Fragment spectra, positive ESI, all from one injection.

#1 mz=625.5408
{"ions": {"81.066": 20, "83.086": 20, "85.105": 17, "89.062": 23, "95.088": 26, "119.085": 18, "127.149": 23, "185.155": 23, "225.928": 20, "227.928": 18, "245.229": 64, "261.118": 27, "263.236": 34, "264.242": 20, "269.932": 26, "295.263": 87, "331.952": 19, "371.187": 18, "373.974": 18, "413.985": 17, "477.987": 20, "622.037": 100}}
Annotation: Ion formula C38H73O6+; adduct and structure open. A better scan would help confirm this. Much of the strong signal is not assigned to this ion. It comes off at 6.6 min.

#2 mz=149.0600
{"ions": {"77.036": 1, "98.955": 1, "105.034": [16, "C7H5O+"], "105.068": 1, "106.039": 1, "116.972": 5, "117.990": 2, "121.956": 2, "126.969": 2, "130.954": 2, "132.004": 2, "149.059": [100, "C9H9O2+ (precursor)"]}}
Annotation: Tentatively Cinnamic acid, O=C(O)C=Cc1ccccc1 (C9H8O2, [M+H]+). It comes off at 5.4 min.
Ranked candidates for C9H8O2 [M+H]+: Cinnamic acid, O=C(O)C=Cc1ccccc1: 0.56; Vinyl benzoate, C=COC(=O)c1ccccc1: 0.13; other: 0.31

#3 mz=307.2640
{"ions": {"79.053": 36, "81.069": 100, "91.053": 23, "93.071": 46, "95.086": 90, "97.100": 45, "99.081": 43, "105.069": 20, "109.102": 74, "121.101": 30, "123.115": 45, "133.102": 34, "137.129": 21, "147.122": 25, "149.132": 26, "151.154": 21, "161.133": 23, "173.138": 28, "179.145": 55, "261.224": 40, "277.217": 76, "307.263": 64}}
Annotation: Ion formula C20H35O2+; adduct and structure open. It comes off at 6.4 min.

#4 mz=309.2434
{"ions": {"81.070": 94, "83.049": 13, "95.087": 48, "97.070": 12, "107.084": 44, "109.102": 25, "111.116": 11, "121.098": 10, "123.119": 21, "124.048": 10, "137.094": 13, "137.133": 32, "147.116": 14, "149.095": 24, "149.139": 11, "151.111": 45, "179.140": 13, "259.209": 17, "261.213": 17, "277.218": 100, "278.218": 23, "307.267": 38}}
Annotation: Ion formula C19H33O3+; adduct and structure open. It comes off at 6.5 min.

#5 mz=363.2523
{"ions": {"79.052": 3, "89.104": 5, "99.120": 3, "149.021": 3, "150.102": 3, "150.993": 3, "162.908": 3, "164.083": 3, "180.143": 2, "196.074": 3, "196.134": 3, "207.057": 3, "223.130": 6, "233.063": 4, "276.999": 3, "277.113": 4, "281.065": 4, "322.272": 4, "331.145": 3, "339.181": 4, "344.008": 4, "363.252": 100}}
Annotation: Best ion formula, uncertain: C20H36NaO4+. A better scan would help confirm this. It comes off at 5.8 min.

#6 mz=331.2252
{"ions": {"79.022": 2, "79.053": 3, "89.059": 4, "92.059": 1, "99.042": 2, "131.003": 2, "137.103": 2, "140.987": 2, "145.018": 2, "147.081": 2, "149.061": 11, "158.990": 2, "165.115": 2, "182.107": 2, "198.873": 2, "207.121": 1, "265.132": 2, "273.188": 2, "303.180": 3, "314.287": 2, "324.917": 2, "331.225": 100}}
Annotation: Ion formula C19H32NaO3+; adduct and structure open. This ion alone may not settle the call. It comes off at 6.4 min.

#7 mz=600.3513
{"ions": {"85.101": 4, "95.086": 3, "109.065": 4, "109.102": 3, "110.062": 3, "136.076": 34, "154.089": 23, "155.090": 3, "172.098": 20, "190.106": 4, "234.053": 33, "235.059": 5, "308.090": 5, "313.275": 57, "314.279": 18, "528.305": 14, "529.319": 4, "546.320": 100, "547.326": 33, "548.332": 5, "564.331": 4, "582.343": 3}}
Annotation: Mass differences fit 3 H2O to 546.320. Low-mass fragments fit 136.076 C8H10NO+. It comes off at 5.1 min.

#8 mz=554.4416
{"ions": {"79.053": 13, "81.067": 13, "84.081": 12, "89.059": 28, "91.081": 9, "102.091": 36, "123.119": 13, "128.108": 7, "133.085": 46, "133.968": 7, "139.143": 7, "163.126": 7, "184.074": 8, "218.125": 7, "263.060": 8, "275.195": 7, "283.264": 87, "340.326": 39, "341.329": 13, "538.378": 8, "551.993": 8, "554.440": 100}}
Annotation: Low-mass fragments fit 128.108 C7H14NO+, 84.081 C5H10N+. It comes off at 6.4 min.

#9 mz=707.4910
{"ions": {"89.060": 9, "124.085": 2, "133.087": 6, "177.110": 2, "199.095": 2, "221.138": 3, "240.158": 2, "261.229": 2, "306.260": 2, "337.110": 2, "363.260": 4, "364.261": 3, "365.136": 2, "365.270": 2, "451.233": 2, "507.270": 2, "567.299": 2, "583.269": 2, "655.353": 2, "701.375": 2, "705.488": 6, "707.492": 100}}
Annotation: Low-mass fragments fit 133.087 C6H13O3+, 89.060 C4H9O2+. It comes off at 5.8 min.

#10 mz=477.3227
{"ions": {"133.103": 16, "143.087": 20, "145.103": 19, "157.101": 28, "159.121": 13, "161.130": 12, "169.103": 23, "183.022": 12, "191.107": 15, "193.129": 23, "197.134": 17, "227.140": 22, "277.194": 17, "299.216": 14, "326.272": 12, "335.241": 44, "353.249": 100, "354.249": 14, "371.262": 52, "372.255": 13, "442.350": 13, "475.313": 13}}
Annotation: Low-mass fragments fit 157.101 C12H13+. It comes off at 4.8 min.

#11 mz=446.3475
{"ions": {"86.099": 18, "132.101": [27, "C6H14NO2+"], "136.928": 11, "137.096": [8, "C9H13O+"], "149.060": [12, "C9H9O2+"], "151.146": 8, "178.997": 9, "191.107": [10, "C12H15O2+"], "264.271": 27, "294.276": 13, "306.284": 14, "318.279": [11, "C21H36NO+"], "321.226": 9, "352.281": 8, "380.314": 30, "392.316": [23, "C24H42NO3+"], "403.077": 8, "407.061": 20, "410.328": [50, "C24H44NO4+"], "411.329": 34, "428.339": [100, "C24H46NO5+"], "429.344": 19}}
Annotation: Best ion formula, uncertain: C24H48NO6+. A better scan would help confirm this. It comes off at 4.8 min.

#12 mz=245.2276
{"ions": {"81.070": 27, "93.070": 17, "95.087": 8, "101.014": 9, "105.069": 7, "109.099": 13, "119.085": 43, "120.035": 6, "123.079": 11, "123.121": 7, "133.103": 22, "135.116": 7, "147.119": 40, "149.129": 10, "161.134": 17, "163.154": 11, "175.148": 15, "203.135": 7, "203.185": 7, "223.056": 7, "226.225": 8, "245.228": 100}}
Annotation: Best ion formula, uncertain: C18H29+. Possibly formed in the source. It comes off at 6.5 min.

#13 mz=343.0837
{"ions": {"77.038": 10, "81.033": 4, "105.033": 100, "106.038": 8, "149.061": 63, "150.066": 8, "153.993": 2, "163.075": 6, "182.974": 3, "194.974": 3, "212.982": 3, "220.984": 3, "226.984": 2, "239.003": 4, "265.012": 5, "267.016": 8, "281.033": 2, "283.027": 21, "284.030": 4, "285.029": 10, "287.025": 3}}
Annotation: Formula candidates: C19H11N4O3+, score 0.12. It comes off at 4.7 min.

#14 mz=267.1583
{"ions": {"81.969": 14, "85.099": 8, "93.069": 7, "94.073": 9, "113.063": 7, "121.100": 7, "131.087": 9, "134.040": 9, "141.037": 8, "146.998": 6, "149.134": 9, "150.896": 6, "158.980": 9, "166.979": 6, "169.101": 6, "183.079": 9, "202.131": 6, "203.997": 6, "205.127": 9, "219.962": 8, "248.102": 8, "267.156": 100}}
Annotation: Ion formula C13H24NaO4+; adduct and structure open. This ion alone may not settle the call. It comes off at 4.9 min.

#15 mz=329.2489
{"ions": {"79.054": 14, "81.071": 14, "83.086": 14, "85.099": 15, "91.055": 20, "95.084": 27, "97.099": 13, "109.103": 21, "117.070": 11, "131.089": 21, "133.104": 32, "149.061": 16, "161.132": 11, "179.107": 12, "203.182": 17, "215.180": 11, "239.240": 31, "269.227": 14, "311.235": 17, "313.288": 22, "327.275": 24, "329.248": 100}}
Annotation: Ion formula C22H33O2+; adduct and structure open. It comes off at 6.7 min.

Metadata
Species: Homo sapiens
Instrument: maXis
Preparation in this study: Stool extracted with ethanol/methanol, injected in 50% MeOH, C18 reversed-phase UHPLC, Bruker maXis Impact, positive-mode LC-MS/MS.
Run details: recent antibiotic use: <1 week; extract: ethanol extraction; material: stool; clinical group: rotavirus vaccine non-responder
Data set: CMI - UVA Fecal Metabolomics 10.11.2018
Tags: CMI, GNPS, Fecal, Metabolomics
